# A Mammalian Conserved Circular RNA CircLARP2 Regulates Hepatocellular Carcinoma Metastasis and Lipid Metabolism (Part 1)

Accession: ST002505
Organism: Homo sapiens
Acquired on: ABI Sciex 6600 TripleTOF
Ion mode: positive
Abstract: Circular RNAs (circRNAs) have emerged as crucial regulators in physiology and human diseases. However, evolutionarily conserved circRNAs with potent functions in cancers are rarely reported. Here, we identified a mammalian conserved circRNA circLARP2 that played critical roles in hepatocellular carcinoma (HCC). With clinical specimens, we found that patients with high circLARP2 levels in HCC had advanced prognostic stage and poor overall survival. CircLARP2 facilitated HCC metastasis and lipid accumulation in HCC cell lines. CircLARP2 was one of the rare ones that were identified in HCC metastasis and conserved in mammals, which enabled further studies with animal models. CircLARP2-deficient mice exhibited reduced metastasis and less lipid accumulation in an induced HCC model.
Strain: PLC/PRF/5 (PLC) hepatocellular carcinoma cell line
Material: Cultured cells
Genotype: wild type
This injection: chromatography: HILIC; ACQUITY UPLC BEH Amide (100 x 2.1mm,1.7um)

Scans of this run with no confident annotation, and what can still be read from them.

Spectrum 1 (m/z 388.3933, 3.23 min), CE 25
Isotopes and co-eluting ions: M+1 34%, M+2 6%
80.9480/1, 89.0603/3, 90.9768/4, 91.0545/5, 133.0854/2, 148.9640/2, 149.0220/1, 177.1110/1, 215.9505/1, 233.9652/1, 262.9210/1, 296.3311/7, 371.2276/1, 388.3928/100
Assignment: Best ion formula, uncertain: C27H50N+.

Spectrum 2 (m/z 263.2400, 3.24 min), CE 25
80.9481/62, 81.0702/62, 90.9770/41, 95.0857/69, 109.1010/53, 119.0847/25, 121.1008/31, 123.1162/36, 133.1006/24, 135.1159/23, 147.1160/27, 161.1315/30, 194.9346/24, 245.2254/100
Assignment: Unassigned.

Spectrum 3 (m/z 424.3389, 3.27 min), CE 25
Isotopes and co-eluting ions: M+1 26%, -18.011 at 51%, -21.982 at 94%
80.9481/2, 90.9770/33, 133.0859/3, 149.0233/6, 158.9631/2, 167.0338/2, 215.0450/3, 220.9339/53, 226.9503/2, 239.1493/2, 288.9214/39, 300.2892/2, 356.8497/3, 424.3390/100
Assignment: Best ion formula, uncertain: C23H47NNaO4+. This ion alone may not settle the call. Much of the strong signal is not assigned to this ion.

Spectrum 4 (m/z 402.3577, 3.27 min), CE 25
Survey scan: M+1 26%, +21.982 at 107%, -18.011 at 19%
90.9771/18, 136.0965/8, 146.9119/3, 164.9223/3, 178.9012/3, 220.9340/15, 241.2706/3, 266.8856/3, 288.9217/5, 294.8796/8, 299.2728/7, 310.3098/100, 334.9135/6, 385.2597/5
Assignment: Ranked ion formulas (unconfirmed): C23H48NO4+ (score 0.56, explains 36%). Assuming C23H48NO4+: main product ions: 310.3098 C20H40NO+, 299.2728 C22H35+, 136.0965 C5H14NO3+.

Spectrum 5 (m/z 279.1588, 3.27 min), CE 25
80.9482/100, 81.0703/18 "C6H9+", 90.9770/20, 93.0701/9 "C7H9+", 95.0858/18 "C7H11+", 107.0858/12 "C8H11+", 109.1015/12 "C8H13+", 121.1012/17 "C9H13+", 123.1168/8 "C9H15+", 135.1168/11 "C10H15+", 149.0231/87 "C8H5O3+", 149.0961/8 "C10H13O+", 243.2109/16, 261.2201/22
Assignment: Ion C16H23O4+, likely [M+H]+ of C16H22O4; structure open. The spectrum may be mixed.
Ranked candidates for C16H22O4 [M+H]+: Dibutyl phthalate, CCCCOC(=O)c1ccccc1C(=O)OCCCC 15%; none of these 85%

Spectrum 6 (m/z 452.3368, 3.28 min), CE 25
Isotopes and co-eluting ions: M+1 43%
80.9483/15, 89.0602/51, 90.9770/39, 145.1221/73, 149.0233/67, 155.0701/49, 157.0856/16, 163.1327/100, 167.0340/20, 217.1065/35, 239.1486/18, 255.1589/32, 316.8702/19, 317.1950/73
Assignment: Low-mass fragments fit 163.1327 C8H19O3+, 157.0856 C8H13O3+, 155.0701 C8H11O3+, 145.1221 C8H17O2+, 89.0602 C4H9O2+.

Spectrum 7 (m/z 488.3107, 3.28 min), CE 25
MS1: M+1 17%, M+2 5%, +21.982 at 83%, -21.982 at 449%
90.9770/4, 145.9973/3, 176.9920/14 "C3H7NaO5P+", 195.0024/3, 214.2386/1, 215.1255/1, 220.9344/1, 282.9041/1, 313.2718/1, 365.2999/2, 427.2563/7, 445.2682/100 "C21H43NaO6P+", 453.3584/1, 488.3105/25 "precursor"
Assignment: Probably LPE O-18:1, C23H48NO6P, as [M+Na]+.

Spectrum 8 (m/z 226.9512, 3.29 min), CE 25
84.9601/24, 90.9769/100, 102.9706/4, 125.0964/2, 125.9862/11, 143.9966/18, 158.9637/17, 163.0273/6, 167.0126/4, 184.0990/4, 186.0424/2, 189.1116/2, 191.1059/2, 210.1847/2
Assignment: Reads as inorganic or metal-containing ion. The spectrum may be mixed.
